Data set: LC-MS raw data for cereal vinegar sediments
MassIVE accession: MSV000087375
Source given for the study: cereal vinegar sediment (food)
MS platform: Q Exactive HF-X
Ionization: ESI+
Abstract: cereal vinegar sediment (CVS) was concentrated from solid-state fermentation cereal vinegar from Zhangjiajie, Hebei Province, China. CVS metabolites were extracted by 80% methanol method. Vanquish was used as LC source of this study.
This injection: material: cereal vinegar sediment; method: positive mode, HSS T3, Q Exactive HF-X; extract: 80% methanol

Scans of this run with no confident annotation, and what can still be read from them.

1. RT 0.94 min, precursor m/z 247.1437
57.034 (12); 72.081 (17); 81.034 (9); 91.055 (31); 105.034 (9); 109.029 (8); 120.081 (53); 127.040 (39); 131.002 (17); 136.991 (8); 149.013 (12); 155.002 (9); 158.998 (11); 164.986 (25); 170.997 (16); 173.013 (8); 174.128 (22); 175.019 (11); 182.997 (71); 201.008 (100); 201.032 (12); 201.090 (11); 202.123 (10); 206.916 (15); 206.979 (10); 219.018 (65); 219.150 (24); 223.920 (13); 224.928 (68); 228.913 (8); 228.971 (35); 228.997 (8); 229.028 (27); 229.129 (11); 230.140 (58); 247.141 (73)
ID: Neutral losses: CO to 219.150, CH3NO to 202.123. Small ions: 174.128 C12H16N+, 120.081 C8H10N+, 109.029 C6H5O2+, 91.055 C7H7+, 81.034 C5H5O+, 72.081 C4H10N+, 57.034 C3H5O+.

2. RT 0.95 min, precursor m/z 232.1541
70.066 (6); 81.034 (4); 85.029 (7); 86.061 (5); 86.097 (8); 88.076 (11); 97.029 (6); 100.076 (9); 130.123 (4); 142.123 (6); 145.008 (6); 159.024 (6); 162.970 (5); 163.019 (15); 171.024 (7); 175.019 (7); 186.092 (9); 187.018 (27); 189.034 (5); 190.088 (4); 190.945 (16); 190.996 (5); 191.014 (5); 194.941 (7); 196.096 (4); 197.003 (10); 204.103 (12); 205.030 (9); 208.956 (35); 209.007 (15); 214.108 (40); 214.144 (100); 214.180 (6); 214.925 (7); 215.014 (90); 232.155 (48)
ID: Ion formula probably C11H22NO4+.

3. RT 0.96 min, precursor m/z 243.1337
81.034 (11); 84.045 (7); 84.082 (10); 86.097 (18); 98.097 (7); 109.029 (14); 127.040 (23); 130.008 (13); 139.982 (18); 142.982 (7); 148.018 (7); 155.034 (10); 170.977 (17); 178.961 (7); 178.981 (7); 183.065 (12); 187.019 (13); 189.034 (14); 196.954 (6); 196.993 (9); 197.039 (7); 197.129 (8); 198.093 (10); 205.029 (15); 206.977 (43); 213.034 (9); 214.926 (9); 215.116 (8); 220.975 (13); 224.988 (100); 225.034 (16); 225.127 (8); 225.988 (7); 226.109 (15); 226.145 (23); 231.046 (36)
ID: Ion formula probably C11H19N2O4+. This spectrum alone may not be enough to confirm it. Some main peaks are unassigned, so the spectrum may be mixed.

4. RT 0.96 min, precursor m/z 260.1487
70.066 (25) C4H8N+; 81.034 (15) C5H5O+; 83.023 (6); 86.097 (13) C5H12N+; 111.044 (7) C6H7O2+; 120.081 (24) C8H10N+; 128.071 (6) C6H10NO2+; 136.076 (21) C8H10NO+; 136.922 (9); 154.933 (14); 164.071 (5) C9H10NO2+ loss of C3H12O3; 172.943 (12); 174.986 (6); 177.948 (5); 182.119 (10) C10H16NO2+ loss of C2H6O3; 187.019 (9); 187.924 (7); 188.022 (5); 188.145 (11); 195.959 (18); 198.000 (4); 205.029 (24); 206.033 (17); 208.954 (6); 214.108 (15) C10H16NO4+ loss of C2H6O; 216.138 (5); 218.941 (8); 219.045 (7); 219.898 (7); 231.045 (22); 233.166 (6); 239.886 (5); 242.102 (7); 242.140 (100) C12H20NO4+ loss of H2O; 243.047 (27); 243.141 (6)
ID: C12H22NO5+; most likely C12H21NO5 as [M+H]+. No structure assigned.

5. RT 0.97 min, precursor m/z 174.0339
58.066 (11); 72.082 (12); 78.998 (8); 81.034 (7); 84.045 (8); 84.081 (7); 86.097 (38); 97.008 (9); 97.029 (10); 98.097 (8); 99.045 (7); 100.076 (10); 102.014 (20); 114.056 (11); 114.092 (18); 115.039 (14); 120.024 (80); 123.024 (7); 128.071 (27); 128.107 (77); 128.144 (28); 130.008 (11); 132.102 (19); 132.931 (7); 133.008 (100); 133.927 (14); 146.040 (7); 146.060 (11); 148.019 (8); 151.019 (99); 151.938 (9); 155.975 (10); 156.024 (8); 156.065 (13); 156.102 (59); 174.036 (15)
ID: Small ions: 115.039 C5H7O3+, 114.056 C5H8NO2+, 99.045 C5H7O2+, 97.029 C5H5O2+, 84.045 C4H6NO+, 81.034 C5H5O+, 58.066 C3H8N+.

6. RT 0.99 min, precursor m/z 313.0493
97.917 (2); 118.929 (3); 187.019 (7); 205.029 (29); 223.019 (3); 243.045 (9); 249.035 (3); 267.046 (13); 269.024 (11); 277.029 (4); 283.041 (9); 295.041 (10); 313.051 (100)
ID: Neutral losses: H2O to 295.041, CH2O to 283.041, 2 H2O to 277.029, CH2O2 to 267.046.

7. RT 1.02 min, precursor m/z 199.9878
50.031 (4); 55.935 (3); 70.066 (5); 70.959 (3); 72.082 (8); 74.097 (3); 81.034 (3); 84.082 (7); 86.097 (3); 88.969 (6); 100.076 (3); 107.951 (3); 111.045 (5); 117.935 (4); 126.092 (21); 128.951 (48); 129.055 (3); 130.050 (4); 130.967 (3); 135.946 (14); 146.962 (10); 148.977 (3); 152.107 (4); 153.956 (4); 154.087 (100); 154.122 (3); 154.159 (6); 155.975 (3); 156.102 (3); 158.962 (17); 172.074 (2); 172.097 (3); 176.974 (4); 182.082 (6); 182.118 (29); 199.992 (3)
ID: Reads as inorganic or metal-containing ion. This scan alone may not settle the call.

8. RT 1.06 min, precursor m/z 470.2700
84.082 (68) C5H10N+; 98.097 (17) C6H12N+; 100.901 (6); 112.113 (13) C7H14N+; 129.139 (12) C7H17N2+; 149.120 (6); 176.091 (8); 198.113 (12) C10H16NO3+; 216.124 (52) C10H18NO4+; 221.085 (6); 232.119 (64) C10H18NO5+; 234.134 (75) C10H20NO5+; 252.011 (6); 291.192 (43) C13H27N2O5+; 308.220 (17) C13H30N3O5+; 332.217 (9); 416.238 (9); 434.251 (25) C19H36N3O8+ loss of 2 H2O; 452.265 (13); 470.272 (100) precursor
ID: [M+H]+ of C19H39N3O10; best candidate, uncertain: O=C(CNCCCCNCCCNCC(=O)C(O)C(O)C(O)CO)C(O)C(O)C(O)CO. Class: Organooxygen compounds.
Possible structures for C19H39N3O10 [M+H]+ (probability): O=C(CNCCCCNCCCNCC(=O)C(O)C(O)C(O)CO)C(O)C(O)C(O)CO 51%; NCCCNCCCCNCC(=O)C(O)C(OC1OC(CO)C(O)C(O)C1O)C(O)CO (in silico) 3%; none of these 46%

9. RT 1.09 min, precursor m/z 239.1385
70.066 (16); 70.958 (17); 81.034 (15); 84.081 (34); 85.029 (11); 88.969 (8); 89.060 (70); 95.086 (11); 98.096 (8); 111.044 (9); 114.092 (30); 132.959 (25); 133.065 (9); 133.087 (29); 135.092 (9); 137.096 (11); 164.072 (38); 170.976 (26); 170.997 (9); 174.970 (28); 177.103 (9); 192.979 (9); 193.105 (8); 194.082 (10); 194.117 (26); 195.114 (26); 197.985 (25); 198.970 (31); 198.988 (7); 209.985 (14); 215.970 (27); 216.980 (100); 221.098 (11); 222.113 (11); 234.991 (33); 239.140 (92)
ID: Neutral losses: NH3 to 222.113, CH3NO to 194.117, C2H7N to 194.082. Small ions: 137.096 C9H13O+, 135.092 C8H11N2+, 133.087 C6H13O3+, 114.092 C6H12NO+, 111.044 C6H7O2+, 98.096 C6H12N+, 95.086 C7H11+, 89.060 C4H9O2+, 85.029 C4H5O2+, 84.081 C5H10N+, 81.034 C5H5O+, 70.066 C4H8N+.

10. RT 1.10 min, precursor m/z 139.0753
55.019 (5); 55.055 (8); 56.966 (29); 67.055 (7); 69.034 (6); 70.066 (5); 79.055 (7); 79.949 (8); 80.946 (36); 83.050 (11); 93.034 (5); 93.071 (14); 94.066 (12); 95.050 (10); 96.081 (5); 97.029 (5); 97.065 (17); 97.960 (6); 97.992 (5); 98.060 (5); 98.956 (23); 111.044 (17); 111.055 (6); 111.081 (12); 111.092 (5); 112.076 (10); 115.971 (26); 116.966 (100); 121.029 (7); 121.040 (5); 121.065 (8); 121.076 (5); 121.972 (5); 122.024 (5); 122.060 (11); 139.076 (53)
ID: The ion is C8H11O2+.

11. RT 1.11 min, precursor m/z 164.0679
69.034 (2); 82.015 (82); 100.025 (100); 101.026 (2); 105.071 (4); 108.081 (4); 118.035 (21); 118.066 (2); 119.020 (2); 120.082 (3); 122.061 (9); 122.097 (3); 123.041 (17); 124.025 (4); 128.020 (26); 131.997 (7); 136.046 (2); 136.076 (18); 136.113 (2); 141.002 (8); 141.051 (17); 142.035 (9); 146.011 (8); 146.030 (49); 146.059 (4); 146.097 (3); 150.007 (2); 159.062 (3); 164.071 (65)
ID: Small ions: 122.061 C7H8NO+.

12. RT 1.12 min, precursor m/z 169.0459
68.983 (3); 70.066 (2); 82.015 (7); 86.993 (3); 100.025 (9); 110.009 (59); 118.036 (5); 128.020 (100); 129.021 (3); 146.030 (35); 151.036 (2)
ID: Likely magnesium adduct ion: MgC5H9N2O3+.

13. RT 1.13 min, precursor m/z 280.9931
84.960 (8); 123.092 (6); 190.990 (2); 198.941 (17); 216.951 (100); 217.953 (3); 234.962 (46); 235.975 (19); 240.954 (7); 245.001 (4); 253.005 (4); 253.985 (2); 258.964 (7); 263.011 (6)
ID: Reads as inorganic or metal-containing ion.

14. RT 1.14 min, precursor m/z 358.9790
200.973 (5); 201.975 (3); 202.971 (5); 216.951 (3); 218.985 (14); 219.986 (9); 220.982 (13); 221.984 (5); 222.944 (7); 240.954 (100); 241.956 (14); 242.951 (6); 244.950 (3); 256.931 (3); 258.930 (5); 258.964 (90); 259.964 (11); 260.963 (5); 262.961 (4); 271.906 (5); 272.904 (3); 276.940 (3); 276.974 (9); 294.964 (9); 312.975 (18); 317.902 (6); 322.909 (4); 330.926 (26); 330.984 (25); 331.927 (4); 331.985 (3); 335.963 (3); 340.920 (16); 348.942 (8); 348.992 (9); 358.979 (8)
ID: Reads as inorganic or metal-containing ion.

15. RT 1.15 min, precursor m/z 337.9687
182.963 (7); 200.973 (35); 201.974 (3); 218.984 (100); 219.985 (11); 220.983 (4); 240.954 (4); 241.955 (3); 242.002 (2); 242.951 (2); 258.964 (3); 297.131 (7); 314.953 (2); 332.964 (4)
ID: Reads as inorganic or metal-containing ion.

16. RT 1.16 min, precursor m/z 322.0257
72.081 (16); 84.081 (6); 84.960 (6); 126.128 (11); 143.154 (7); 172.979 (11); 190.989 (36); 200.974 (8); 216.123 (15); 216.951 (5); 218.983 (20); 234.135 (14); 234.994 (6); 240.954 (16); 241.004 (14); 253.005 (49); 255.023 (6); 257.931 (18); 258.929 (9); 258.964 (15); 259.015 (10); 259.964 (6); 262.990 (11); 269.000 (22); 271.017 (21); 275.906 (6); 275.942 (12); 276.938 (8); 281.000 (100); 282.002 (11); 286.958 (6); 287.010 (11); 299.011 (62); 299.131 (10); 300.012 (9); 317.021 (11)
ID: Small ions: 84.081 C5H10N+, 72.081 C4H10N+.
